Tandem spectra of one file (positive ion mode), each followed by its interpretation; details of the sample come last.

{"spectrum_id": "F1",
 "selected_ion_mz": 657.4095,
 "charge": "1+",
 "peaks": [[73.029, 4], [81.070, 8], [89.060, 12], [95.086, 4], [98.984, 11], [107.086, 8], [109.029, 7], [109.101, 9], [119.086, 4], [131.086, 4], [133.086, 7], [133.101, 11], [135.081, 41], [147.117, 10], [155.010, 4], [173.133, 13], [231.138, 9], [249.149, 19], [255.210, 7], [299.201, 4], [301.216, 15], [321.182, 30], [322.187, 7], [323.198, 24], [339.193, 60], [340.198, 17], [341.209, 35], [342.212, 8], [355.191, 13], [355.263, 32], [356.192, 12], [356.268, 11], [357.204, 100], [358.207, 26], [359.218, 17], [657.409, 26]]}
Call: Ion formula probably C40H58NaO6+. Another ion of the same compound would help confirm this. It comes off at 336 s.
Assigned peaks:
- 73.029 = C3H5O2+
- 81.070 = C6H9+
- 95.086 = C7H11+
- 107.086 = C8H11+
- 109.029 = C6H5O2+
- 109.101 = C8H13+
- 119.086 = C9H11+
- 133.101 = C10H13+
- 135.081 = C9H11O+
- 147.117 = C11H15+
- 173.133 = C13H17+
- 231.138 = C15H19O2+
- 249.149 = C15H21O3+
- 321.182 = C20H26NaO2+
- 323.198 = C20H28NaO2+
- 339.193 = C20H28NaO3+
- 341.209 = C20H30NaO3+
- 355.191 = C22H27O4+
- 359.218 = C20H32NaO4+
- 657.409 = C40H58NaO6+ precursor

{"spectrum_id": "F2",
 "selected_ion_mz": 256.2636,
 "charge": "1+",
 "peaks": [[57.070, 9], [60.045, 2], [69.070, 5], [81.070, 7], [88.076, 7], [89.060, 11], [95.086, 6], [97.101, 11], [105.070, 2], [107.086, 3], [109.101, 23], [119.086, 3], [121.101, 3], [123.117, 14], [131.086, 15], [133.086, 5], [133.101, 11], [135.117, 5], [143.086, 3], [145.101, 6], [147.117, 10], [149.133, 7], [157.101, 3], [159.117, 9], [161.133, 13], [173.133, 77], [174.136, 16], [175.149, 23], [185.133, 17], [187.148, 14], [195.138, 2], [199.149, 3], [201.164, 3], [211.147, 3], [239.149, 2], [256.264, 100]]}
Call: The ion is C16H34NO+. It comes off at 338 s.

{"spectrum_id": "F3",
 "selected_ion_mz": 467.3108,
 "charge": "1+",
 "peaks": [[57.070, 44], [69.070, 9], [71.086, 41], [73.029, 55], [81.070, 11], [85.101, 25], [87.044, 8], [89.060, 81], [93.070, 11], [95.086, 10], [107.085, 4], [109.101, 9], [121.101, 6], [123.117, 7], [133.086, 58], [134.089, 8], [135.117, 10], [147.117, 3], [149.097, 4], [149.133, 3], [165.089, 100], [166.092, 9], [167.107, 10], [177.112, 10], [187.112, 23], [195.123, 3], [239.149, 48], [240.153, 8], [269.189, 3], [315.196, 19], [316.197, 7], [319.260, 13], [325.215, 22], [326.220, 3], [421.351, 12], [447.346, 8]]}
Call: Low-mass fragments fit 135.117 C10H15+, 123.117 C9H15+, 121.101 C9H13+, 109.101 C8H13+, 95.086 C7H11+, 93.070 C7H9+, 89.060 C4H9O2+, 87.044 C4H7O2+, 85.101 C6H13+, 81.070 C6H9+, 73.029 C3H5O2+, 71.086 C5H11+, 69.070 C5H9+, 57.070 C4H9+. It comes off at 339 s.

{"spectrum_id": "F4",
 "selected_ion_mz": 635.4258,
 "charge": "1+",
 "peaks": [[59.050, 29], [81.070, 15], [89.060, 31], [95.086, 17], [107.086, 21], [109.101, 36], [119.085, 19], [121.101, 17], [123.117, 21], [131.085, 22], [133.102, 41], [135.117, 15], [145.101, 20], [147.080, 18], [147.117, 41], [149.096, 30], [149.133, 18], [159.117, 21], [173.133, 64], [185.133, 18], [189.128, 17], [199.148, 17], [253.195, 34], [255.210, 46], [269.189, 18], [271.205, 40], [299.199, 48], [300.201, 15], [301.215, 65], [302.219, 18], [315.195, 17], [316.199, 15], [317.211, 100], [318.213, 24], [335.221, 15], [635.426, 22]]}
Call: Ion formula probably C40H59O6+. It comes off at 337 s.
Assigned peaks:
- 59.050 = C3H7O+
- 81.070 = C6H9+
- 95.086 = C7H11+
- 107.086 = C8H11+
- 109.101 = C8H13+
- 119.085 = C9H11+
- 121.101 = C9H13+
- 123.117 = C9H15+
- 131.085 = C10H11+
- 133.102 = C10H13+
- 135.117 = C10H15+
- 145.101 = C11H13+
- 147.080 = C10H11O+
- 147.117 = C11H15+
- 149.096 = C10H13O+
- 149.133 = C11H17+
- 159.117 = C12H15+
- 173.133 = C13H17+
- 185.133 = C14H17+
- 189.128 = C13H17O+
- 199.148 = C15H19+
- 253.195 = C19H25+
- 255.210 = C19H27+
- 269.189 = C19H25O+
- 271.205 = C19H27O+
- 299.199 = C20H27O2+
- 301.215 = C20H29O2+
- 315.195 = C20H27O3+
- 317.211 = C20H29O3+
- 335.221 = C20H31O4+
- 635.426 = C40H59O6+ precursor

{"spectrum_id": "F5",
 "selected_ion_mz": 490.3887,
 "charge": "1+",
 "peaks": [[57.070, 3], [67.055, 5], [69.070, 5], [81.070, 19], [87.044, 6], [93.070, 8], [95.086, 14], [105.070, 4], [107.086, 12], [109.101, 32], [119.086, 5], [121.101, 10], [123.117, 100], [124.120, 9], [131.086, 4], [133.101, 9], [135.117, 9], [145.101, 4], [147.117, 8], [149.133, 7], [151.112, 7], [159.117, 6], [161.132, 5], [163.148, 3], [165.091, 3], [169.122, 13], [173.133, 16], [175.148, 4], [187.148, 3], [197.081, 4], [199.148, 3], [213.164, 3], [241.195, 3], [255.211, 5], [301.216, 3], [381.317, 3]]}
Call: C30H52NO4+; most likely C30H48O4 as [M+NH4]+. No structure assigned. Likely class: Prenol lipids. It comes off at 338 s.
Assigned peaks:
- 67.055 = C5H7+
- 69.070 = C5H9+
- 81.070 = C6H9+
- 87.044 = C4H7O2+
- 93.070 = C7H9+
- 95.086 = C7H11+
- 105.070 = C8H9+
- 107.086 = C8H11+
- 109.101 = C8H13+
- 119.086 = C9H11+
- 121.101 = C9H13+
- 123.117 = C9H15+
- 133.101 = C10H13+
- 135.117 = C10H15+
- 145.101 = C11H13+
- 147.117 = C11H15+
- 149.133 = C11H17+
- 151.112 = C10H15O+
- 159.117 = C12H15+
- 161.132 = C12H17+
- 169.122 = C10H17O2+
- 173.133 = C13H17+
- 197.081 = C10H13O4+
- 255.211 = C19H27+

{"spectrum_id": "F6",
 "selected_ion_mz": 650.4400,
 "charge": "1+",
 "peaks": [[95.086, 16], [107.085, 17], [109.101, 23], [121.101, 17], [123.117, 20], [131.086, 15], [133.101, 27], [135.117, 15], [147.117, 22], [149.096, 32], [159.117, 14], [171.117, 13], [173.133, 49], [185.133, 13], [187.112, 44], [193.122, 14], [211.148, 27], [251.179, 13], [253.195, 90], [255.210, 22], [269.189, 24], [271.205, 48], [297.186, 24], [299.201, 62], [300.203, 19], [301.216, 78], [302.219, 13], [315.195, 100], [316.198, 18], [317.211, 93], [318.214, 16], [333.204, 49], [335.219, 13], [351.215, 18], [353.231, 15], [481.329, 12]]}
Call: Ion formula probably C40H60NO6+. It comes off at 337 s.
Assigned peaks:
- 95.086 = C7H11+
- 107.085 = C8H11+
- 109.101 = C8H13+
- 121.101 = C9H13+
- 123.117 = C9H15+
- 131.086 = C10H11+
- 133.101 = C10H13+
- 135.117 = C10H15+
- 147.117 = C11H15+
- 149.096 = C10H13O+
- 159.117 = C12H15+
- 171.117 = C13H15+
- 173.133 = C13H17+
- 185.133 = C14H17+
- 187.112 = C13H15O+
- 193.122 = C12H17O2+
- 211.148 = C16H19+
- 251.179 = C19H23+
- 253.195 = C19H25+
- 255.210 = C19H27+
- 269.189 = C19H25O+
- 271.205 = C19H27O+
- 297.186 = C20H25O2+
- 299.201 = C20H27O2+
- 301.216 = C20H29O2+
- 315.195 = C20H27O3+
- 317.211 = C20H29O3+
- 333.204 = C20H29O4+
- 351.215 = C20H31O5+
- 353.231 = C20H33O5+
- 481.329 = C31H45O4+

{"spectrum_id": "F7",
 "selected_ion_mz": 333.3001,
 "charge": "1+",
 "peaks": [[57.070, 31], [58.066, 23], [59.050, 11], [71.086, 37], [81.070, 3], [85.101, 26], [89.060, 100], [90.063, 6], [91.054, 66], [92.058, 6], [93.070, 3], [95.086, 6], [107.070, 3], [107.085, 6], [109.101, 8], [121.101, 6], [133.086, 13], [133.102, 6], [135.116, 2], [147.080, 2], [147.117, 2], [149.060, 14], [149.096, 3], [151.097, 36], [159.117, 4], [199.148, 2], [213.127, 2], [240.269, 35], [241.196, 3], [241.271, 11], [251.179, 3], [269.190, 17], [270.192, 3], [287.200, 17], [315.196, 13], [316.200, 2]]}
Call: [M+H]+ of C19H40O4; a weak lead is 2-[2-(2-tridecoxyethoxy)ethoxy]ethanol, CCCCCCCCCCCCCOCCOCCOCCO or something close to it. Likely class: Organooxygen compounds. It comes off at 337 s.
Chance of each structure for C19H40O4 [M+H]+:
- 2-[2-(2-tridecoxyethoxy)ethoxy]ethanol, CCCCCCCCCCCCCOCCOCCOCCO (0.53)
- 2-[2-[2-(11-methyldodecoxy)ethoxy]ethoxy]ethanol, CC(C)CCCCCCCCCCOCCOCCOCCO (0.06)
- something else (0.41)
Assigned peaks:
- 57.070 = C4H9+
- 59.050 = C3H7O+
- 71.086 = C5H11+
- 85.101 = C6H13+
- 91.054 = C7H7+
- 95.086 = C7H11+
- 107.085 = C8H11+
- 109.101 = C8H13+
- 121.101 = C9H13+
- 133.102 = C10H13+
- 151.097 = C6H15O4+

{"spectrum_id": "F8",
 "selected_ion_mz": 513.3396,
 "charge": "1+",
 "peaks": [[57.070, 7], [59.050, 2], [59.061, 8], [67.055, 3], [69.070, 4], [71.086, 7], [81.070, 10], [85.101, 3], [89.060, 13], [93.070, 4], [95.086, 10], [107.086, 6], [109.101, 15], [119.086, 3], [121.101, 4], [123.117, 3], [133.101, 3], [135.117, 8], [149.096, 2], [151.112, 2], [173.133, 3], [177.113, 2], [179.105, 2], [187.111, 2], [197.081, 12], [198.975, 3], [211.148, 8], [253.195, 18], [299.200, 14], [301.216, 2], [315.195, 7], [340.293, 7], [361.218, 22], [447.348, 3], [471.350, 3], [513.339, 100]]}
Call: Low-mass fragments fit 173.133 C13H17+, 135.117 C10H15+, 133.101 C10H13+, 123.117 C9H15+, 121.101 C9H13+, 119.086 C9H11+, 109.101 C8H13+, 107.086 C8H11+, 95.086 C7H11+, 93.070 C7H9+, 89.060 C4H9O2+, 85.101 C6H13+, 81.070 C6H9+, 71.086 C5H11+, 69.070 C5H9+, 67.055 C5H7+, 59.061 C2H7N2+, 59.050 C3H7O+, 57.070 C4H9+. It comes off at 337 s.

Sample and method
Organism or sample type: Rattus norvegicus
Acquired on: Q Exactive
Sample metadata: material: feces
Study: ONR RatStudy
Repository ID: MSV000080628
